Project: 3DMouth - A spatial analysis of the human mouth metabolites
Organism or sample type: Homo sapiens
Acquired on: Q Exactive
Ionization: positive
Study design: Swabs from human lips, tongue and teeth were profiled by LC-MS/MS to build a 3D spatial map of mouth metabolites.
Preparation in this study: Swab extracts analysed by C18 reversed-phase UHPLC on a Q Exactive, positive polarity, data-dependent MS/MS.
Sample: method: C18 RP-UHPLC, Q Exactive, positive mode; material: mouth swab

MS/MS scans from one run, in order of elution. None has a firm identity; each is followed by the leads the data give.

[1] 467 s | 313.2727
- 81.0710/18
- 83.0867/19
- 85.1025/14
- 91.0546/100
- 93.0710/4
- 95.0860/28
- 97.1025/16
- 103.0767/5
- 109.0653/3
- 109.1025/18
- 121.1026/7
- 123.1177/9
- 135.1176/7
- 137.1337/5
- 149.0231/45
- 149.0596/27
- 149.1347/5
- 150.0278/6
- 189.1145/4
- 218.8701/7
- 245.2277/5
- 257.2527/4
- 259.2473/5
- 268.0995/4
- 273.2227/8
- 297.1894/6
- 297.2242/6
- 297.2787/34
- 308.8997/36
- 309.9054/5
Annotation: By mass alone: 123.1177 C9H15+, 109.1025 C8H13+, 103.0767 C5H11O2+, 95.0860 C7H11+, 91.0546 C7H7+, 83.0867 C6H11+, 81.0710 C6H9+. Often a marker: 91.0546 (benzyl or tropylium); isomers are possible. Formula: undetermined. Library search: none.

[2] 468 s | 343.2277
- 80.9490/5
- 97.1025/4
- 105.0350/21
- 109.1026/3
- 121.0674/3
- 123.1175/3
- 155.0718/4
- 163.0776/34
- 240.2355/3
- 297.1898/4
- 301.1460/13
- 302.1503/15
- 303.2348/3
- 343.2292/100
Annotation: Tentative composition C22H31O3+. This spectrum alone may not be enough to confirm it.

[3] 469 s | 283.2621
- 79.0556/13 = C6H7+
- 81.0704/82 = C6H9+
- 83.0860/100 = C6H11+
- 85.1016/53 = C6H13+
- 93.0703/39 = C7H9+
- 95.0859/88 = C7H11+
- 97.0652/33 = C6H9O+
- 97.1015/99 = C7H13+
- 107.0858/48 = C8H11+
- 109.1014/59 = C8H13+
- 111.0807/33 = C7H11O+
- 111.1183/33
- 115.0754/12 = C6H11O2+
- 121.1013/71 = C9H13+
- 123.1168/38 = C9H15+
- 125.0977/33
- 135.1167/81 = C10H15+
- 136.1202/11
- 137.1343/13
- 139.1117/31 = C9H15O+
- 149.1324/62 = C11H17+
- 150.1357/11
- 151.1501/11
- 153.1272/28 = C10H17O+
- 163.1479/41
- 167.1429/23 = C11H19O+
- 177.1637/30
- 181.1586/13 = C12H21O+
- 191.1821/24
- 197.1322/22
- 211.1477/15
- 247.2415/62
- 248.2453/18
- 265.2522/40
- 266.2555/13
- 267.2150/12
Annotation: Likely formula C18H34O2 ([M+H]+, ion C18H35O2+). Class: Fatty Acyls. Confidence 0.86.

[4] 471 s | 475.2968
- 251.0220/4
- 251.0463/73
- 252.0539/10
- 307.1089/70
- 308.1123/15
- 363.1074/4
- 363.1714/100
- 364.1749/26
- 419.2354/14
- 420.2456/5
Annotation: Tentative composition C28H44O4P+. Another ion of the same compound would help confirm this.

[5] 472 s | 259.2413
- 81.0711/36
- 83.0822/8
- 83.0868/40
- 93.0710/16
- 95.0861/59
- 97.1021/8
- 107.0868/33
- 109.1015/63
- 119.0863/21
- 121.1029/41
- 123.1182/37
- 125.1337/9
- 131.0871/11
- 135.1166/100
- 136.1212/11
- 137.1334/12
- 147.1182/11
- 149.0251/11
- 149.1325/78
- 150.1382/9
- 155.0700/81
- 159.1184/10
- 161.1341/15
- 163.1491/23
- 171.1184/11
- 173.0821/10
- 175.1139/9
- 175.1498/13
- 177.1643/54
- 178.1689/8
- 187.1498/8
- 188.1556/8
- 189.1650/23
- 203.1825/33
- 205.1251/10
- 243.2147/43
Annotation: By mass alone: 163.1491 C12H19+, 149.1325 C11H17+, 137.1334 C10H17+, 135.1166 C10H15+, 125.1337 C9H17+, 123.1182 C9H15+, 119.0863 C9H11+, 109.1015 C8H13+, 97.1021 C7H13+, 95.0861 C7H11+, 93.0710 C7H9+, 81.0711 C6H9+. Formula: undetermined. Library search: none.

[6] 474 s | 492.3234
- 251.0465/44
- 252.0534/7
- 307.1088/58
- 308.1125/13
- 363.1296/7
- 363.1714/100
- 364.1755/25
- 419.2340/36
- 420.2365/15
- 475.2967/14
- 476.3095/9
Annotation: Tentative composition C28H47NO4P+. Another ion of the same compound would help confirm this.

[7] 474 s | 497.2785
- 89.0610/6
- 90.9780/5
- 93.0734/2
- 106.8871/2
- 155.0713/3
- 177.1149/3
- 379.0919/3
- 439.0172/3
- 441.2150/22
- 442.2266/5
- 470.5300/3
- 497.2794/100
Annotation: The ion is C28H43NaO4P+. Another ion of the same compound would help confirm this.

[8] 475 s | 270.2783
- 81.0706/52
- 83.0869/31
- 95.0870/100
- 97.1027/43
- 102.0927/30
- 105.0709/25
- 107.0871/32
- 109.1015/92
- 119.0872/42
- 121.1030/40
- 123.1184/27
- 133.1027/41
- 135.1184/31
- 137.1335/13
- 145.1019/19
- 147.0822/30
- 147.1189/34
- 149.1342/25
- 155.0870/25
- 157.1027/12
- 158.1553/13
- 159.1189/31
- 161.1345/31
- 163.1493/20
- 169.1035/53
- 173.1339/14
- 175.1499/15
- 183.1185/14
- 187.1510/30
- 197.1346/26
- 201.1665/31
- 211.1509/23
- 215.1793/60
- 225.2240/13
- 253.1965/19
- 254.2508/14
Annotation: Formula: undetermined. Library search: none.

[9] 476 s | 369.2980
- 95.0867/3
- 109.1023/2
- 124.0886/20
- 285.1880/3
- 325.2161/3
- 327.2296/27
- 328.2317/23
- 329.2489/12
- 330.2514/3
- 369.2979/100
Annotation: By mass alone: 109.1023 C8H13+, 95.0867 C7H11+. Formula: undetermined. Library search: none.

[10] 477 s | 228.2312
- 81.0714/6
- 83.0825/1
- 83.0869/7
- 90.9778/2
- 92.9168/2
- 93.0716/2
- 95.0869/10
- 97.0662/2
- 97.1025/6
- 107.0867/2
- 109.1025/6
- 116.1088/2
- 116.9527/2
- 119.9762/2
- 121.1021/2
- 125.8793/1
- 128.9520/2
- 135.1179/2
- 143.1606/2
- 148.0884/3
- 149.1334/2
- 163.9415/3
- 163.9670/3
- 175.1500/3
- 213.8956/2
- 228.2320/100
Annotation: The ion is C14H30NO+. This scan alone may not settle the call.

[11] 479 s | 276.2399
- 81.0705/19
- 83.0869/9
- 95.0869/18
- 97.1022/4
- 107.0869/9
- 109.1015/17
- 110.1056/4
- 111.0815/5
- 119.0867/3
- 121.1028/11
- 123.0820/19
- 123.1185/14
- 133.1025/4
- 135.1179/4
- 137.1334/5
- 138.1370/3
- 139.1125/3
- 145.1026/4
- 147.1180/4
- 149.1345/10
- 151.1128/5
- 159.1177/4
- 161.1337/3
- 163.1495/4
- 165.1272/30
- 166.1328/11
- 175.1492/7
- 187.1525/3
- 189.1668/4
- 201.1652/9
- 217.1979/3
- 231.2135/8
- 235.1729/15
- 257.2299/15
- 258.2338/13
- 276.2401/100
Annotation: By mass alone: 109.1015 C8H13+, 81.0705 C6H9+. Formula: undetermined. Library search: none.

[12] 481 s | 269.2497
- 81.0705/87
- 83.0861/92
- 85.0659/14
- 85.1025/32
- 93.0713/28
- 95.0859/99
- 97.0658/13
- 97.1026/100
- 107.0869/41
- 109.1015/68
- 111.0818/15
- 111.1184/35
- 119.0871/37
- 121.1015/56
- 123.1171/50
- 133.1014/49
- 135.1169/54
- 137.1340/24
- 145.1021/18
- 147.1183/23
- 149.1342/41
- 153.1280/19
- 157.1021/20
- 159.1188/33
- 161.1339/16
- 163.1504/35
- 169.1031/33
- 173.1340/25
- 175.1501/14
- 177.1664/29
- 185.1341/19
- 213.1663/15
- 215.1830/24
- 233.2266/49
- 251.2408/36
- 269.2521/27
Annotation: Mass differences fit H2O to 251.2408. By mass alone: 123.1171 C9H15+, 111.0818 C7H11O+, 109.1015 C8H13+, 97.0658 C6H9O+, 95.0859 C7H11+, 85.0659 C5H9O+, 83.0861 C6H11+, 81.0705 C6H9+. Formula: undetermined. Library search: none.

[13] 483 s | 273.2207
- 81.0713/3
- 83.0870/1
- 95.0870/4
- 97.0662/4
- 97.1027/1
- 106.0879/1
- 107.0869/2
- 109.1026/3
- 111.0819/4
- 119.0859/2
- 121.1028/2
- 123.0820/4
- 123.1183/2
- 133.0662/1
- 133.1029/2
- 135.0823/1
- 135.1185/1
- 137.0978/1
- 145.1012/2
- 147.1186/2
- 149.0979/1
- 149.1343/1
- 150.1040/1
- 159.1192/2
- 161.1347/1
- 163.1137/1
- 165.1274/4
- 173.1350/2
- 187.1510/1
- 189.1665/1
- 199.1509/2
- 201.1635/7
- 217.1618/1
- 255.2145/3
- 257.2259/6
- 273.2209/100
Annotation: Tentative composition C19H29O+. Another ion of the same compound would help confirm this.

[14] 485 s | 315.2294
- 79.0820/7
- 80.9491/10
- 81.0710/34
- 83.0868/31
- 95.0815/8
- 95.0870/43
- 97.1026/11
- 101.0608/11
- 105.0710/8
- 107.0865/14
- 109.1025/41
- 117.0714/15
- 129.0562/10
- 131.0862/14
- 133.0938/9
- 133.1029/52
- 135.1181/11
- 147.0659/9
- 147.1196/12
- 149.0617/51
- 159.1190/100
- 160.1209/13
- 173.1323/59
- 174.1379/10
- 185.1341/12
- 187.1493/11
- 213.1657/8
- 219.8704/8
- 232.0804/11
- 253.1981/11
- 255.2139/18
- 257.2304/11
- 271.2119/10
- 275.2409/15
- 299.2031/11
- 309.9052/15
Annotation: By mass alone: 135.1181 C10H15+, 109.1025 C8H13+, 107.0865 C8H11+, 105.0710 C8H9+, 101.0608 C5H9O2+, 83.0868 C6H11+, 81.0710 C6H9+. Formula: undetermined. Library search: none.

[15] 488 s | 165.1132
- 81.0461/6 = C4H5N2+ (loss of C4H8N2)
- 82.0664/5 = C5H8N+ (loss of C3H5N3)
- 83.0610/28 = C4H7N2+ (loss of C4H6N2)
- 84.0458/6
- 84.9602/22
- 85.0773/5 = C4H9N2+ (loss of C4H4N2)
- 95.0865/4
- 97.0765/10 = C5H9N2+ (loss of C3H4N2)
- 98.0726/5 = C4H8N3+ (loss of C4H5N)
- 102.9708/8
- 107.0608/21 = C6H7N2+ (loss of C2H6N2)
- 109.0764/16 = C6H9N2+ (loss of C2H4N2)
- 111.0808/6
- 111.0933/7
- 115.9643/34
- 116.9723/13
- 121.0776/6
- 122.0714/20 = C6H8N3+ (loss of C2H5N)
- 123.0680/5 = C5H7N4+ (loss of C3H6)
- 123.0933/9
- 124.0870/100 = C6H10N3+ (loss of C2H3N)
- 125.0725/9
- 125.0837/30 = C5H9N4+ (loss of C3H4)
- 125.0966/4
- 126.1041/4 = C6H12N3+ (loss of C2HN)
- 133.9746/18
- 138.0819/4
- 138.1036/4
- 142.9668/83
- 143.9691/7
- 148.0868/32 = C8H10N3+ (loss of NH3)
- 149.0714/9
- 150.1025/9
- 165.1135/50 = C8H13N4+ precursor
Annotation: Tentative composition C8H13N4+. Confidence 0.85.

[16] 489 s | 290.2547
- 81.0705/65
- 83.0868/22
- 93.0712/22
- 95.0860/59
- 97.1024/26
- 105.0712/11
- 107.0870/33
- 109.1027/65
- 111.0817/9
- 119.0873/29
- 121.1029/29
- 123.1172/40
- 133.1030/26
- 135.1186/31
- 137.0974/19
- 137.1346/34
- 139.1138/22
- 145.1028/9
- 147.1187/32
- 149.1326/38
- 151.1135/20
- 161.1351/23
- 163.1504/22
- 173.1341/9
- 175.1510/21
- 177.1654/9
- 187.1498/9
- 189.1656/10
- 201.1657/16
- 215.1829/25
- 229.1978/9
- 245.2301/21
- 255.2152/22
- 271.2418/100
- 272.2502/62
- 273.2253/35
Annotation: By mass alone: 81.0705 C6H9+. Formula: undetermined. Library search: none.
